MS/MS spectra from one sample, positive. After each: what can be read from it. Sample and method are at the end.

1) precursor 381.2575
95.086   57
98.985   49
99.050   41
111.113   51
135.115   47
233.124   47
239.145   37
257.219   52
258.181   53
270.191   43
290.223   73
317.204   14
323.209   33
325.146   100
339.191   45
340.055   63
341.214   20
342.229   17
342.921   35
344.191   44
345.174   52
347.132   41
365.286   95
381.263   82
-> Ion formula probably C20H38NaO5+. This ion alone may not settle the call. Some main peaks are unassigned, so the spectrum may be mixed. Observed at 5.3 min.

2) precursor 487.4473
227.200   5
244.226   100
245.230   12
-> Tentatively N-lauroylethanolamine, CCCCCCCCCCCC(=O)NCCO or a related isomer (C14H29NO2, [2M+H]+). This ion alone may not settle the call. Observed at 5.3 min.
Peak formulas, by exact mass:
  244.226: C14H30NO2+
  227.200: C14H27O2+

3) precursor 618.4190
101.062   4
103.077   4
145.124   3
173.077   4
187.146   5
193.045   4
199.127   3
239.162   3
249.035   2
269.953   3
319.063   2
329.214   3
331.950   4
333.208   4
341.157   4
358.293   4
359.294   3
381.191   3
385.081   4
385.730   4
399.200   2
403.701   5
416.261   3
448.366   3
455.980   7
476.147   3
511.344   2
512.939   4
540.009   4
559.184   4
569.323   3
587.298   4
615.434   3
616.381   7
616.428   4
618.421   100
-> Ion formula probably C30H61NNaO10+. This ion alone may not settle the call. Observed at 5.4 min.

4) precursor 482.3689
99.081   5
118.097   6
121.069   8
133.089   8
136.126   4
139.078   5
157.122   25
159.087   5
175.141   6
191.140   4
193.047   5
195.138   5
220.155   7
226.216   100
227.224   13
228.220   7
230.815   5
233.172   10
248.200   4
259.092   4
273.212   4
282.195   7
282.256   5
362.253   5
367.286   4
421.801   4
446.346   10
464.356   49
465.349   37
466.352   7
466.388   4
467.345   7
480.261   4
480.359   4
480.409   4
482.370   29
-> Ion formula probably C24H52NO8+. This ion alone may not settle the call. Observed at 5.4 min.
Peak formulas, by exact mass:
  482.370: C24H52NO8+ precursor
  464.356: C24H50NO7+
  446.346: C24H48NO6+
  248.200: C16H26NO+
  233.172: C12H25O4+
  226.216: C14H28NO+
  220.155: C10H22NO4+
  195.138: C12H19O2+
  157.122: C9H17O2+
  99.081: C6H11O+

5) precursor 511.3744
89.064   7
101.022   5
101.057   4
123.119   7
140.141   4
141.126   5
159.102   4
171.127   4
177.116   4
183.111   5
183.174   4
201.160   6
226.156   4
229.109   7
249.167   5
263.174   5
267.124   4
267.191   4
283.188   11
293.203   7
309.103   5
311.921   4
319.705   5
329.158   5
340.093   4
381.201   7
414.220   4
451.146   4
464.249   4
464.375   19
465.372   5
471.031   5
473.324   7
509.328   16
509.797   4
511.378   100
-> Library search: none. No confident formula. Neutral losses: CH2O2 to 465.372. Observed at 5.5 min.

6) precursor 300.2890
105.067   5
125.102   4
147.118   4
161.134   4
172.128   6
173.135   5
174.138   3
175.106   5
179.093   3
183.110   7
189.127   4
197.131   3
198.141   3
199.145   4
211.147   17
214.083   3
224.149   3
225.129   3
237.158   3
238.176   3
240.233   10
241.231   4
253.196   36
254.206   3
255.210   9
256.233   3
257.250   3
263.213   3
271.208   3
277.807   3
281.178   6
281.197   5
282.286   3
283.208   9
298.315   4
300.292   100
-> Ion formula probably C18H38NO2+. Observed at 5.5 min.

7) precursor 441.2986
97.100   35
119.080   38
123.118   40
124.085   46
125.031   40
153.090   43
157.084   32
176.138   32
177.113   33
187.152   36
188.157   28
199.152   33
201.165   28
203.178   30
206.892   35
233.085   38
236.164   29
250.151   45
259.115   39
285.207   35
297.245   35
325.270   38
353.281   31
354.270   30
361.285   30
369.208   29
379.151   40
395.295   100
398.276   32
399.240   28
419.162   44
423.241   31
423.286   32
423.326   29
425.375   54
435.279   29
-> Ion formula probably C28H41O4+. This ion alone may not settle the call. Some main peaks are unassigned, so the spectrum may be mixed. Observed at 5.5 min.

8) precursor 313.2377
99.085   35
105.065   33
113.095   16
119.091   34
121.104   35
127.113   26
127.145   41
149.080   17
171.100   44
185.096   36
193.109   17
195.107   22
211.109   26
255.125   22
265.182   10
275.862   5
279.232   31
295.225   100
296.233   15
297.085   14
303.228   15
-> C18H33O4+; most likely C18H32O4 as [M+H]+. No structure assigned. Observed at 5.6 min.

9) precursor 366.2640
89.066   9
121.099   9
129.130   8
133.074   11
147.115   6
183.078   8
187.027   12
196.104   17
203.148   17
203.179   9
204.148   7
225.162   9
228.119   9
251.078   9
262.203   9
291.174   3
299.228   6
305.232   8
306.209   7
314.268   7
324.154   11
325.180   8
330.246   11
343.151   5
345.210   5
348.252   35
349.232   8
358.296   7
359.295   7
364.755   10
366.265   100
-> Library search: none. No confident formula. Neutral losses: H2O to 348.252, 2 H2O to 330.246. Observed at 5.6 min.

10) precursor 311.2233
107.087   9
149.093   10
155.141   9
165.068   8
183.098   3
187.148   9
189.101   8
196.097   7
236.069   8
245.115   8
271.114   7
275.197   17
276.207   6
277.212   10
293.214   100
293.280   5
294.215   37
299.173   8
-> A weak lead: FA 18:3;O2, C18H30O4, [M+H]+. A better scan would help confirm this. Observed at 5.7 min.
Peak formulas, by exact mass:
  293.214: C18H29O3+
  107.087: C8H11+

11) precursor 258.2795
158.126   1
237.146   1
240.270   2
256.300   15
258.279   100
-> Ion formula probably C16H36NO+. Observed at 5.7 min.

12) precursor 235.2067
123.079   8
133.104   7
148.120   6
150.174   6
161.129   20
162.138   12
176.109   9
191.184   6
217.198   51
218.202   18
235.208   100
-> Ion formula probably C16H27O+. This ion alone may not settle the call. Observed at 5.8 min.
Peak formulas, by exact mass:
  235.208: C16H27O+ precursor
  217.198: C16H25+
  123.079: C8H11O+

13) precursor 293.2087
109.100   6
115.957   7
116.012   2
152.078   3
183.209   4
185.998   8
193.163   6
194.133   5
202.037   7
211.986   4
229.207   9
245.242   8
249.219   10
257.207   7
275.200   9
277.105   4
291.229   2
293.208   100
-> Ion formula probably C16H30NaO3+. This ion alone may not settle the call. Observed at 5.8 min.

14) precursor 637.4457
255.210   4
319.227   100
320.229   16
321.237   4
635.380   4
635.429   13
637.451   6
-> The ion is C40H61O6+. A better scan would help confirm this. Observed at 5.8 min.
Peak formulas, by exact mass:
  637.451: C40H61O6+ precursor
  319.227: C20H31O3+

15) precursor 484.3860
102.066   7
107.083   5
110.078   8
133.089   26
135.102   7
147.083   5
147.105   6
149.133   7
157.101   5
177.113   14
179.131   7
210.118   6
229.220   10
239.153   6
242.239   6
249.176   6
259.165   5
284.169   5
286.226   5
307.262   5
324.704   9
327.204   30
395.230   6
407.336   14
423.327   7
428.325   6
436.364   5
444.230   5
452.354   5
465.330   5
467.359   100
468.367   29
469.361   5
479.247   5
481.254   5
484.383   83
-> The ion is C24H54NO8+. A better scan would help confirm this. Observed at 6.0 min.
Peak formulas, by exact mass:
  484.383: C24H54NO8+ precursor
  467.359: C24H51O8+
  452.354: C23H50NO7+
  436.364: C23H50NO6+
  423.327: C22H47O7+
  407.336: C22H47O6+
  327.204: C14H31O8+
  284.169: C11H26NO7+
  177.113: C8H17O4+
  157.101: C12H13+
  149.133: C11H17+
  135.102: C6H15O3+

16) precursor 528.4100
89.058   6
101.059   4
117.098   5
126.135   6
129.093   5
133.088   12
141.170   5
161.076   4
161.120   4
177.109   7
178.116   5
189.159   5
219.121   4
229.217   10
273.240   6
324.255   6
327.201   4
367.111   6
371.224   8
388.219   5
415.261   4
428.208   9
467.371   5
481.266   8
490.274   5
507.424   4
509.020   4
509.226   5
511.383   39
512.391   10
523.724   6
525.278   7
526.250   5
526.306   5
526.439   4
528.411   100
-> Ion formula probably C26H58NO9+. Observed at 6.0 min.

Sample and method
Species: Homo sapiens
Instrument: maXis
Preparation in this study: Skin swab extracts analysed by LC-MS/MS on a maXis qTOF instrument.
Material: skin swab extract
Dataset: skin swabs
Repository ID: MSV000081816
